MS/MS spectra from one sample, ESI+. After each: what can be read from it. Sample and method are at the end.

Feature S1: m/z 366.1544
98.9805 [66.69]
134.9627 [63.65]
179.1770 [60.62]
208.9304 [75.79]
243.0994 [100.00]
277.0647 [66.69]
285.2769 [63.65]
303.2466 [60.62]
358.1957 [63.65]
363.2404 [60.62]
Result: Ion formula probably C16H25NNaO7+. This ion alone may not settle the call. Observed at 62 s.

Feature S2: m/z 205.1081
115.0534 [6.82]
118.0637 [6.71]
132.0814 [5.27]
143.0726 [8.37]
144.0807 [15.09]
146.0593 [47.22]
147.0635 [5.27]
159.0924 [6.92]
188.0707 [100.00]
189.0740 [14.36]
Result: Likely calcium adduct ion: CaC6H19N3O2+. This scan alone may not settle the call. Estimated probability 0.60. Observed at 82 s.

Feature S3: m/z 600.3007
159.0780 [12.22] (C11H11O+)
187.0712 [13.83]
189.0889 [15.11] (C12H13O2+)
204.0775 [10.61]
238.1129 [11.90]
249.1119 [100.00] (C14H17O4+)
250.1155 [18.97]
251.1273 [13.18] (C14H19O4+)
267.1240 [73.00]
587.3434 [10.29]
Result: Ion formula probably C29H46NO12+. This scan alone may not settle the call. Estimated probability 0.79. Observed at 162 s.

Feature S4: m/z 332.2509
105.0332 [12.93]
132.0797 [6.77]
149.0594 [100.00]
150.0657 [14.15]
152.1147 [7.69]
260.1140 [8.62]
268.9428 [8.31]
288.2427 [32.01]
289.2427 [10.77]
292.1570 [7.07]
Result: Ion formula probably C18H35O5+. The selected precursor is its M+1 isotope peak. Estimated probability 0.54. Observed at 268 s.

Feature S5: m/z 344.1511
105.0336 [39.79] (C7H5O+)
155.0683 [37.64] (C8H11O3+)
163.0741 [100.00] (C10H11O2+)
164.0787 [25.28]
165.0714 [20.97]
238.0975 [16.67]
251.0804 [32.80]
273.0647 [28.50]
274.0733 [16.67]
291.0782 [20.44]
Result: Composition C19H22NO5+; not identified further. This scan alone may not settle the call. Estimated probability 0.92. Observed at 288 s.

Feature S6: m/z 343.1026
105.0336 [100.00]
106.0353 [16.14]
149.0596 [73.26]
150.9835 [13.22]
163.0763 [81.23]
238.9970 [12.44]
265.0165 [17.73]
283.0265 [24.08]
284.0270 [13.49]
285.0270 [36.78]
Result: Likely calcium adduct ion: CaC18H23O2S+. Estimated probability 0.55. Observed at 322 s.

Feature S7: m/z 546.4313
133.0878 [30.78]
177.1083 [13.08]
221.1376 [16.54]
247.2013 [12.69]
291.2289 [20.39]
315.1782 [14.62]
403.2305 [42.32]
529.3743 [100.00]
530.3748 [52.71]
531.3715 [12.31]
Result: Ion formula probably C30H60NO7+. This scan alone may not settle the call. Much of the strong signal is not assigned to this ion. Observed at 387 s.

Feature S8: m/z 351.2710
109.0990 [7.36] (C8H13+)
133.0837 [18.41] (C6H13O3+)
134.0913 [7.06]
151.0962 [100.00] (C6H15O4+)
151.1209 [8.59]
183.2099 [7.67] (C13H27+)
333.3004 [29.44]
334.2995 [10.13]
334.3556 [7.36]
349.2490 [8.90]
Result: Ion formula probably C18H39O6+. Estimated probability 0.58. Observed at 406 s.
Ranked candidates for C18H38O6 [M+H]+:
3,6,9,12,15-Pentaoxatricosan-1-ol, CCCCCCCCOCCOCCOCCOCCOCCO 0.38
other 0.62

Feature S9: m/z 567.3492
155.0716 [7.41]
229.2151 [8.64] (C14H29O2+)
351.2018 [5.68] (C16H31O8+)
452.9626 [6.67]
484.4100 [6.67]
487.3616 [100.00]
488.3583 [12.84]
489.3680 [8.15]
553.4260 [10.62]
565.3673 [13.57]
Result: Likely formula C29H52O9 ([M+Na]+, ion C29H52NaO9+). This ion alone may not settle the call. Estimated probability 0.71. Observed at 420 s.

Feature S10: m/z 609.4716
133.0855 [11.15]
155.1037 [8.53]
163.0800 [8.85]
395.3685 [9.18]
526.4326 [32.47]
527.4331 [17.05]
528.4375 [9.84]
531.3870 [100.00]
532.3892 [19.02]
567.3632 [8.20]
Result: Ion formula probably C34H66NaO7+. This ion alone may not settle the call. Much of the strong signal is not assigned to this ion. Observed at 424 s.

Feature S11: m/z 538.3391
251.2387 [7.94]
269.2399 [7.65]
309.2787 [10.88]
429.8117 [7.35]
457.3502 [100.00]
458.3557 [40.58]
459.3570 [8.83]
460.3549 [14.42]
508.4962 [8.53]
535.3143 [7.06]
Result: Ion formula probably C29H48NO8+. This scan alone may not settle the call. Much of the strong signal is not assigned to this ion. Observed at 450 s.

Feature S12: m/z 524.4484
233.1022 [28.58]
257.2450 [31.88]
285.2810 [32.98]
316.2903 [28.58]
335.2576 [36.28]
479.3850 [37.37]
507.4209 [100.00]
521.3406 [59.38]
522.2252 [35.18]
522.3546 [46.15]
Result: Ion formula probably C28H62NO7+. This scan alone may not settle the call. Observed at 469 s.

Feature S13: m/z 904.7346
173.1530 [100.00] (C10H21O2+)
174.1561 [55.96]
231.1989 [53.56]
233.1745 [39.27] (C12H25O4+)
289.2359 [72.63] (C16H33O4+)
291.2184 [36.89]
423.3297 [47.60]
485.2536 [32.15]
573.3075 [33.33]
902.6768 [84.49]
Result: Ion formula probably C58H98NO6+. This scan alone may not settle the call. Estimated probability 0.73. Observed at 475 s.

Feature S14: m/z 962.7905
173.1543 [100.00] (C10H21O2+)
231.1942 [91.37] (C13H27O3+)
289.2357 [72.86] (C16H33O4+)
291.2124 [35.89]
406.3286 [28.28] (C25H44NO3+)
408.3079 [31.54] (C24H42NO4+)
482.3670 [27.18] (C24H52NO8+)
529.2743 [32.61]
945.7026 [44.56]
946.7153 [40.23]
Result: Ion formula probably C54H108NO12+. Observed at 482 s.

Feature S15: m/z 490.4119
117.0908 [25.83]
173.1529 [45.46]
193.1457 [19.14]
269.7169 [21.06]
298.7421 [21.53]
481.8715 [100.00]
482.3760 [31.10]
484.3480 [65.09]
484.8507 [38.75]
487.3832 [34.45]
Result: Ion formula probably C27H56NO6+. This scan alone may not settle the call. Much of the strong signal is not assigned to this ion. Observed at 483 s.

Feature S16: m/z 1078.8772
173.1521 [100.00] (C10H21O2+)
236.9853 [55.82]
289.2316 [51.16]
290.2468 [62.79] (C19H32NO+)
311.0445 [51.16]
318.9271 [55.82]
371.1610 [51.16] (C25H23O3+)
395.3716 [46.53]
417.2548 [51.16] (C32H33+)
979.2713 [46.53]
Result: Ion formula probably C71H116NO6+. This scan alone may not settle the call. Estimated probability 0.74. Observed at 506 s.

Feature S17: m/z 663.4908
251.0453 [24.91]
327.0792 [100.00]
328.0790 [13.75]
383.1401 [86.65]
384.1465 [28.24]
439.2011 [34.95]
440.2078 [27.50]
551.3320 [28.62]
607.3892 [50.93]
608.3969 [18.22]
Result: Ion formula probably C36H68N2NaO7+. The call may need more than this one scan. Much of the strong signal is not assigned to this ion. Observed at 526 s.

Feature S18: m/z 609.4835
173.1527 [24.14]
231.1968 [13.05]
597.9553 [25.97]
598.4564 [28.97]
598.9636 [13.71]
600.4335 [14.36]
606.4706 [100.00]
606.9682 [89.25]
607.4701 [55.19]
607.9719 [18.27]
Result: Ion formula probably C35H65N2O6+. This ion alone may not settle the call. Observed at 529 s.

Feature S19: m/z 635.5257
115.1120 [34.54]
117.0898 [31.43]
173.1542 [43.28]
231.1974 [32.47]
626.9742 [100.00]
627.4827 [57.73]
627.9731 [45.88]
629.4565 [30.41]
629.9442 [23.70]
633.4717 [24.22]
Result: Ion formula probably C39H71O6+. This scan alone may not settle the call. Observed at 539 s.

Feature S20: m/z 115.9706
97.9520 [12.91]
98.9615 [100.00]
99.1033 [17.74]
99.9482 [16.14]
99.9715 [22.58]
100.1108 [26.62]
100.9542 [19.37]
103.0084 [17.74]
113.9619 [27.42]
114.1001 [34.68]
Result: Likely inorganic or metal-containing ion. Estimated probability 0.80. Observed at 595 s.

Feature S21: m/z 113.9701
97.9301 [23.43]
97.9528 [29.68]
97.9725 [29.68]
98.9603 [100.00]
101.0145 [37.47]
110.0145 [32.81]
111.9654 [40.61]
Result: Likely inorganic or metal-containing ion. Estimated probability 0.80. Observed at 596 s.

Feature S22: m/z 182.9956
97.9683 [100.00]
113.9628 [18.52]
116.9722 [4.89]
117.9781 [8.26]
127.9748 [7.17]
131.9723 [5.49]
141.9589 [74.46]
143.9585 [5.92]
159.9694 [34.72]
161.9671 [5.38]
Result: Likely inorganic or metal-containing ion. Estimated probability 0.80. Observed at 597 s.

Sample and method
Organism or sample type: Homo sapiens
Acquired on: maXis
Study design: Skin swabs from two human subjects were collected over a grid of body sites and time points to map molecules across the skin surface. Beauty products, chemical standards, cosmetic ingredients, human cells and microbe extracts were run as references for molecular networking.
This injection: material: skin swab
Title: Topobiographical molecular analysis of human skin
